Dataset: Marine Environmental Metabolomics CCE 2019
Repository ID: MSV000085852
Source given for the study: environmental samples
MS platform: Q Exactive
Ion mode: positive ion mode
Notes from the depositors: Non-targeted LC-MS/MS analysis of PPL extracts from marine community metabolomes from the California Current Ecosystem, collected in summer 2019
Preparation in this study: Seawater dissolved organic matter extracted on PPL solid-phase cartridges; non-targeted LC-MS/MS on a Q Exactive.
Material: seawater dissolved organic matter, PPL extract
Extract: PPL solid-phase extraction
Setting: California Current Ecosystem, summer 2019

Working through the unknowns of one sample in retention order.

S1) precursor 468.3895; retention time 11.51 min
89.060 100
133.086 50
85.102 17 C6H13+
451.363 17 C24H51O7+ (NH3 lost)
177.112 13
283.175 11 C12H27O7+
257.248 8 C16H33O2+
117.092 4 C6H13O2+
97.102 4
87.045 3
-> Ion C24H54NO7+, likely [M+NH4]+ of C24H50O7; structure open. Class: Organooxygen compounds.
Possible structures for C24H50O7 [M+NH4]+ (probability): Hexaethylene glycol monododecyl ether, CCCCCCCCCCCCOCCOCCOCCOCCOCCOCCO 0.38 | CCCCCCCCCCC(C)OCCOCCOCCOCCOCCOCCO (in silico) 0.05 | none of these 0.57

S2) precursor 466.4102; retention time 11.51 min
89.060 100
133.086 55
449.384 24 C25H53O6+ (NH3 lost)
239.149 24 C10H23O6+
85.102 17 C6H13+
177.112 8
386.297 7
151.097 6 C6H15O4+
83.086 4 C6H11+
97.102 3
-> [M+NH4]+ of C25H52O6; a weak lead is CCCCCCCCCCCCCCCOCCOCCOCCOCCOCCO or something close to it. Class: Organooxygen compounds.
Possible structures for C25H52O6 [M+NH4]+ (probability): CCCCCCCCCCCCCCCOCCOCCOCCOCCOCCO 0.53 | none of these 0.47

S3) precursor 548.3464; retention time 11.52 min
89.060 100 C4H9O2+
451.363 63 C24H51O7+ (H3NO3S lost)
133.086 52 C6H13O3+
177.112 18 C8H17O4+
283.175 17 C12H27O7+
85.102 16 C6H13+
257.248 11 C16H33O2+
468.390 7
301.274 5 C18H37O3+
97.102 4
-> [M+NH4]+ of C24H50O10S; a weak lead is CCCCCCCCCCCCOCCOCCOCCOCCOCCOCCOS(=O)(=O)O or something close to it. Class: Organic sulfuric acids and derivatives.
Possible structures for C24H50O10S [M+NH4]+ (probability): CCCCCCCCCCCCOCCOCCOCCOCCOCCOCCOS(=O)(=O)O 0.70 | none of these 0.30

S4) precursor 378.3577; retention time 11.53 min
89.060 100
151.097 70 C6H15O4+
133.086 30
361.332 17 C21H45O4+ (NH3 lost)
85.102 15 C6H13+
107.071 5 C4H11O3+
97.102 4
83.086 2
87.045 2
111.117 2
-> [M+NH4]+ of C21H44O4; a weak lead is 2-[2-(2-pentadecoxyethoxy)ethoxy]ethanol, CCCCCCCCCCCCCCCOCCOCCOCCO or something close to it. Class: Organooxygen compounds.
Possible structures for C21H44O4 [M+NH4]+ (probability): 2-[2-(2-pentadecoxyethoxy)ethoxy]ethanol, CCCCCCCCCCCCCCCOCCOCCOCCO 0.66 | none of these 0.34

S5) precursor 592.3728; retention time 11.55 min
89.060 100 C4H9O2+
133.086 55 C6H13O3+
495.389 47 C26H55O8+ (H3NO3S lost)
85.102 17 C6H13+
177.112 15 C8H17O4+
512.416 12
257.247 11
327.201 10 C14H31O8+
301.274 8 C18H37O3+
117.091 6 C6H13O2+
-> [M+NH4]+ of C26H54O11S; a weak lead is CCCCCCCCCCCCOCCOCCOCCOCCOCCOCCOCCOS(=O)(=O)O or something close to it. Class: Organic sulfuric acids and derivatives.
Possible structures for C26H54O11S [M+NH4]+ (probability): CCCCCCCCCCCCOCCOCCOCCOCCOCCOCCOCCOS(=O)(=O)O 0.57 | none of these 0.43

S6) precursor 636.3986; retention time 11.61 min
89.060 100 C4H9O2+
133.086 58 C6H13O3+
539.417 36 C28H59O9+ (H3NO3S lost)
177.112 19 C8H17O4+
556.443 17
85.102 16 C6H13+
117.091 14 C6H13O2+
257.248 10 C16H33O2+
371.228 8 C16H35O9+
87.045 8 C4H7O2+
-> Likely CCCCCCCCCCCCOCCOCCOCCOCCOCCOCCOCCOCCOS(=O)(=O)O or a close isomer (C28H58O12S, [M+NH4]+). Class: Organic sulfuric acids and derivatives.
Possible structures for C28H58O12S [M+NH4]+ (probability): CCCCCCCCCCCCOCCOCCOCCOCCOCCOCCOCCOCCOS(=O)(=O)O 0.72 | none of these 0.28

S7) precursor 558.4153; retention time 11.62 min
457.367 100
84.045 87 C4H6NO+
95.086 60 C7H11+
81.071 55 C6H9+
109.102 45 C8H13+
102.055 43 C4H8NO2+
135.117 36 C10H15+
107.086 36 C8H11+
85.029 33 C4H5O2+
161.133 32 C12H17+
-> Composition C34H56NO5+; not identified further.

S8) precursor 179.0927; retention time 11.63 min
137.082 100 C6H9N4+ (C2H2O lost)
95.061 27 C5H7N2+ (C3H4N2O lost)
179.094 21 C8H11N4O+ precursor
162.103 17
136.087 17 C7H10N3+ (HNCO lost)
138.103 15
97.077 12 C5H9N2+ (C3H2N2O lost)
110.072 8 C5H8N3+ (C3H3NO lost)
111.092 8 C6H11N2+ (C2N2O lost)
121.077 7 C7H9N2+ (CH2N2O lost)
-> Ion C8H11N4O+, likely [M+H]+ of C8H10N4O; structure open.
Possible structures for C8H10N4O [M+H]+ (probability): CC(=O)Nc1c(C#N)c(C)nn1C (in silico) 0.11 | none of these 0.89

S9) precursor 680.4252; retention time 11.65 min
89.060 100 C4H9O2+
133.086 48 C6H13O3+
583.444 28 C30H63O10+ (H3NO3S lost)
177.112 16 C8H17O4+
600.469 16
85.102 14 C6H13+
257.248 11 C16H33O2+
117.091 7 C6H13O2+
415.255 6 C18H39O10+
301.275 6 C18H37O3+
-> [M+NH4]+ of C30H62O13S; a weak lead is CCCCCCCCCCCCOCCOCCOCCOCCOCCOCCOCCOCCOCCOS(=O)(=O)O or something close to it. Class: Organic sulfuric acids and derivatives.
Possible structures for C30H62O13S [M+NH4]+ (probability): CCCCCCCCCCCCOCCOCCOCCOCCOCCOCCOCCOCCOCCOS(=O)(=O)O 0.54 | none of these 0.46

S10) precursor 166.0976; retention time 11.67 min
124.087 100 C6H10N3+ (C2H2O lost)
166.097 32 C8H12N3O+ precursor
125.082 25
125.071 8 C6H9N2O+ (C2H3N lost)
149.081 5
83.061 4 C4H7N2+ (C4H5NO lost)
123.092 4
107.061 3
148.087 3
149.108 2
-> Ion C8H12N3O+, likely [M+H]+ of C8H11N3O; structure open.
Possible structures for C8H11N3O [M+H]+ (probability): N-(2,5-dimethylpyrimidin-4-yl)acetamide, CC(=O)Nc1nc(C)ncc1C (in silico) 0.09 | CC(=O)Nc1cnc(C)nc1C (in silico) 0.04 | CC(=O)Nc1nc(C)cnc1C (in silico) 0.04 | none of these 0.83

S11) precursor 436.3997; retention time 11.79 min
89.060 100
133.086 46
195.123 46 C8H19O5+
419.373 37 C24H51O5+ (NH3 lost)
85.102 18 C6H13+
177.113 9
151.097 6 C6H15O4+
97.102 6 C7H13+
83.086 6 C6H11+
111.117 5 C8H15+
-> Likely 2-[2-[2-(2-hexadecoxyethoxy)ethoxy]ethoxy]ethanol, CCCCCCCCCCCCCCCCOCCOCCOCCOCCO or a close isomer (C24H50O5, [M+NH4]+). Class: Organooxygen compounds.
Possible structures for C24H50O5 [M+NH4]+ (probability): 2-[2-[2-(2-hexadecoxyethoxy)ethoxy]ethoxy]ethanol, CCCCCCCCCCCCCCCCOCCOCCOCCOCCO 0.72 | none of these 0.28

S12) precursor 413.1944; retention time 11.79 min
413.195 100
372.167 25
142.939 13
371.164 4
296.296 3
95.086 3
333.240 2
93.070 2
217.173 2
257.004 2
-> By mass alone: 95.086 C7H11+, 93.070 C7H9+.

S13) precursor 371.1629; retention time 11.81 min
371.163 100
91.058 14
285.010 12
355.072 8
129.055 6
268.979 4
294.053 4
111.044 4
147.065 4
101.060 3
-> Likely siloxane background ion.

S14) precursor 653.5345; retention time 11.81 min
599.504 100 C39H67O4+ (3 H2O lost)
337.274 43
95.086 41 C7H11+
81.071 39 C6H9+
617.514 38 C39H69O5+ (2 H2O lost)
109.102 21 C8H13+
93.070 20 C7H9+
121.101 14 C9H13+
83.086 12 C6H11+
107.086 12 C8H11+
-> Tentative composition C39H73O7+.

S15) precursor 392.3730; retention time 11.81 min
89.060 100
151.097 59 C6H15O4+
133.086 26
149.024 18
375.348 16 C22H47O4+ (NH3 lost)
85.102 12 C6H13+
150.027 9
107.071 6 C4H11O3+
97.102 4
83.086 3
-> Likely 2-[2-(2-hexadecoxyethoxy)ethoxy]ethanol, CCCCCCCCCCCCCCCCOCCOCCOCCO or a close isomer (C22H46O4, [M+NH4]+). Class: Organooxygen compounds.
Possible structures for C22H46O4 [M+NH4]+ (probability): 2-[2-(2-hexadecoxyethoxy)ethoxy]ethanol, CCCCCCCCCCCCCCCCOCCOCCOCCO 0.71 | none of these 0.29

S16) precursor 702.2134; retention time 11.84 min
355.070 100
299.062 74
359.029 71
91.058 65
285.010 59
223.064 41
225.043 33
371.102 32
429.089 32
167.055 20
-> Likely siloxane background ion.

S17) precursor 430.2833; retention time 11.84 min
89.060 100 C4H9O2+
151.097 83 C6H15O4+
311.294 69
333.300 60 C19H41O4+ (H3NO3S lost)
133.086 30 C6H13O3+
85.102 14 C6H13+
107.071 5 C4H11O3+
97.101 3
83.086 3
271.264 2
-> Likely 2-[2-(2-tridecoxyethoxy)ethoxy]ethyl hydrogen sulfate, CCCCCCCCCCCCCOCCOCCOCCOS(=O)(=O)O or a close isomer (C19H40O7S, [M+NH4]+). Class: Organic sulfuric acids and derivatives.
Possible structures for C19H40O7S [M+NH4]+ (probability): 2-[2-(2-tridecoxyethoxy)ethoxy]ethyl hydrogen sulfate, CCCCCCCCCCCCCOCCOCCOCCOS(=O)(=O)O 0.73 | none of these 0.27

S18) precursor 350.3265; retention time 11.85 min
89.060 100
151.097 62 C6H15O4+
133.086 25
333.301 19 C19H41O4+ (NH3 lost)
85.102 11 C6H13+
107.071 5 C4H11O3+
271.265 3
184.211 2
97.102 2
-> [M+NH4]+ of C19H40O4; a weak lead is 2-[2-(2-tridecoxyethoxy)ethoxy]ethanol, CCCCCCCCCCCCCOCCOCCOCCO or something close to it. Class: Organooxygen compounds.
Possible structures for C19H40O4 [M+NH4]+ (probability): 2-[2-(2-tridecoxyethoxy)ethoxy]ethanol, CCCCCCCCCCCCCOCCOCCOCCO 0.35 | none of these 0.65

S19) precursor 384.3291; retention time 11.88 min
95.086 100 C7H11+
81.071 91 C6H9+
319.300 80 C22H39O+ (CH7NS lost)
109.102 66 C8H13+
97.102 56 C7H13+
83.086 54 C6H11+
301.289 46 C22H37+ (CH9NOS lost)
336.326 38
121.102 34 C9H13+
123.117 33 C9H15+
-> Ion C23H46NOS+, likely [M+H]+ of C23H45NOS; structure open.

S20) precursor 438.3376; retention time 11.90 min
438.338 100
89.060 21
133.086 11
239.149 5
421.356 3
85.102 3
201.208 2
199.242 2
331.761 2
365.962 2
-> By mass alone: 133.086 C6H13O3+, 89.060 C4H9O2+, 85.102 C6H13+. Possible markers: 133.086 (polyethylene glycol unit), 89.060 (polyethylene glycol unit).

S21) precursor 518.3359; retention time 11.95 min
421.353 100 C23H49O6+ (H3NO3S lost)
89.060 96 C4H9O2+
133.086 57 C6H13O3+
239.149 30 C10H23O6+
85.102 15 C6H13+
177.112 12 C8H17O4+
271.264 7 C17H35O2+
151.096 5
97.102 4
315.290 3
-> Likely CCCCCCCCCCCCCOCCOCCOCCOCCOCCOS(=O)(=O)O or a close isomer (C23H48O9S, [M+NH4]+). Class: Organic sulfuric acids and derivatives.
Possible structures for C23H48O9S [M+NH4]+ (probability): CCCCCCCCCCCCCOCCOCCOCCOCCOCCOS(=O)(=O)O 0.70 | none of these 0.30

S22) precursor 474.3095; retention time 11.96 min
377.326 100 C21H45O5+ (H3NO3S lost)
89.060 91 C4H9O2+
133.086 44 C6H13O3+
195.123 43 C8H19O5+
85.102 11 C6H13+
177.112 10 C8H17O4+
107.071 6 C4H11O3+
151.097 6 C6H15O4+
271.264 4 C17H35O2+
83.087 3
-> [M+NH4]+ of C21H44O8S; a weak lead is CCCCCCCCCCCCCOCCOCCOCCOCCOS(=O)(=O)O or something close to it. Class: Organic sulfuric acids and derivatives.
Possible structures for C21H44O8S [M+NH4]+ (probability): CCCCCCCCCCCCCOCCOCCOCCOCCOS(=O)(=O)O 0.63 | none of these 0.37

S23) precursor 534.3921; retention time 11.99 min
417.337 100
399.326 47
449.362 36
453.313 36 C27H46ClO3+ (C2H11NO2 lost)
95.086 30 C7H11+
81.070 29 C6H9+
431.353 26
121.102 16 C9H13+
109.102 15 C8H13+
93.071 15 C7H9+
-> Tentative composition C29H57ClNO5+.

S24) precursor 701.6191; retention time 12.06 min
384.326 100 C26H42NO+
401.353 70
105.070 44 C8H9+
665.598 42
131.086 31 C10H11+
117.070 30 C9H9+
145.101 14 C11H13+
355.301 13 C25H39O+
367.301 5 C26H39O+
187.149 5 C14H19+
-> [M+H]+ of C44H80N2O4; a weak lead is CCCCCCC(O)CCCCCCCCCCC(=O)NCc1cccc(CNC(=O)CCCCCCCCCCC(O)CCCCCC)c1 or something close to it. Class: Fatty Acyls.
Possible structures for C44H80N2O4 [M+H]+ (probability): CCCCCCC(O)CCCCCCCCCCC(=O)NCc1cccc(CNC(=O)CCCCCCCCCCC(O)CCCCCC)c1 0.53 | none of these 0.47

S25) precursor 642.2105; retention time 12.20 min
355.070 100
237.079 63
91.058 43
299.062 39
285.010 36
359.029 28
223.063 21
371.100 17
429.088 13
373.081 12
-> Likely siloxane background ion.

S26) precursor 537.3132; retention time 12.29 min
327.078 100 C18H16O4P+
537.313 89 C33H46O4P+ precursor
467.235 60 C28H36O4P+ (C5H10 lost)
397.157 49 C23H26O4P+
457.351 48
282.280 7
281.296 5
289.137 2
101.120 2
89.024 2
-> Ion C33H46O4P+, likely [M+H]+ of C33H45O4P; structure open. Class: Organic phosphoric acids and derivatives.
Possible structures for C33H45O4P [M+H]+ (probability): tris[4-(2-methylbutan-2-yl)phenyl] phosphate, CCC(C)(C)c1ccc(OP(=O)(Oc2ccc(C(C)(C)CC)cc2)Oc2ccc(C(C)(C)CC)cc2)cc1 0.49 | tris[2-(2-methylbutan-2-yl)phenyl] phosphate, CCC(C)(C)c1ccccc1OP(=O)(Oc1ccccc1C(C)(C)CC)Oc1ccccc1C(C)(C)CC 0.03 | tris(4-pentan-3-ylphenyl) phosphate, CCC(CC)c1ccc(OP(=O)(Oc2ccc(C(CC)CC)cc2)Oc2ccc(C(CC)CC)cc2)cc1 0.03 | none of these 0.45

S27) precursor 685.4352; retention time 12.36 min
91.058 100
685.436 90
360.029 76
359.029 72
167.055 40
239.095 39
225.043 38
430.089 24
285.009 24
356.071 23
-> Likely siloxane background ion. This scan alone may not settle the call.

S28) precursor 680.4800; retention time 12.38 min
495.266 100 C30H40O4P+
607.392 65 C38H56O4P+ (C4H11N lost)
551.329 61 C34H48O4P+
439.204 55 C26H32O4P+
663.454 36 C42H64O4P+ (NH3 lost)
383.141 31 C22H24O4P+
327.078 15 C18H16O4P+
251.047 1
-> Likely Tris(2,4-di-tert-butylphenyl)phosphate, CC(C)(C)c1ccc(OP(=O)(Oc2ccc(C(C)(C)C)cc2C(C)(C)C)Oc2ccc(C(C)(C)C)cc2C(C)(C)C)c(C(C)(C)C)c1 (C42H63O4P, [M+NH4]+). Class: Organic phosphoric acids and derivatives.
Possible structures for C42H63O4P [M+NH4]+ (probability): Tris(2,4-di-tert-butylphenyl)phosphate, CC(C)(C)c1ccc(OP(=O)(Oc2ccc(C(C)(C)C)cc2C(C)(C)C)Oc2ccc(C(C)(C)C)cc2C(C)(C)C)c(C(C)(C)C)c1 0.84 | none of these 0.16

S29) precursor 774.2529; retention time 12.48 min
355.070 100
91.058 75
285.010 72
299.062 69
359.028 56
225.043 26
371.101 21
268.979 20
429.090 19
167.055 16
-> Likely siloxane background ion.

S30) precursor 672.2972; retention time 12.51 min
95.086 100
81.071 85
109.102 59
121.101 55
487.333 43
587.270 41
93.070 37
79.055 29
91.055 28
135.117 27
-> By mass alone: 135.117 C10H15+, 121.101 C9H13+, 109.102 C8H13+, 95.086 C7H11+, 93.070 C7H9+, 91.055 C7H7+, 81.071 C6H9+, 79.055 C6H7+. Possible markers: 91.055 (benzyl or tropylium).

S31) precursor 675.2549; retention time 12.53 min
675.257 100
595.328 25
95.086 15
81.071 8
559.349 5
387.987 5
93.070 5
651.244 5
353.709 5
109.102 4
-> Tentative composition C28H51O12S3+.

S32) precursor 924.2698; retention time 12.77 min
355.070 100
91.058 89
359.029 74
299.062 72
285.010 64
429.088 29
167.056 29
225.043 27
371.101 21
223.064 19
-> Likely siloxane background ion.

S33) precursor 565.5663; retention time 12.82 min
282.279 100 C18H36NO+
310.311 98 C20H40NO+
309.327 30 C20H41N2+
281.295 29 C18H37N2+
299.306 19 C18H39N2O+
327.337 19 C20H43N2O+
565.567 13 C36H73N2O2+ precursor
309.290 1
547.556 1
-> Likely N-[2-(hexadecanoylamino)ethyl]octadecanamide, CCCCCCCCCCCCCCCCCC(=O)NCCNC(=O)CCCCCCCCCCCCCCC or a close isomer (C36H72N2O2, [M+H]+). Class: Fatty Acyls.
Possible structures for C36H72N2O2 [M+H]+ (probability): N-[2-(hexadecanoylamino)ethyl]octadecanamide, CCCCCCCCCCCCCCCCCC(=O)NCCNC(=O)CCCCCCCCCCCCCCC 0.73 | none of these 0.27

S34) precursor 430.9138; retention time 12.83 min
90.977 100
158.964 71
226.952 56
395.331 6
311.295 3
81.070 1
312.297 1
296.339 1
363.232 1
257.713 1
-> Likely salt cluster ion: C6H6O12Na7+.
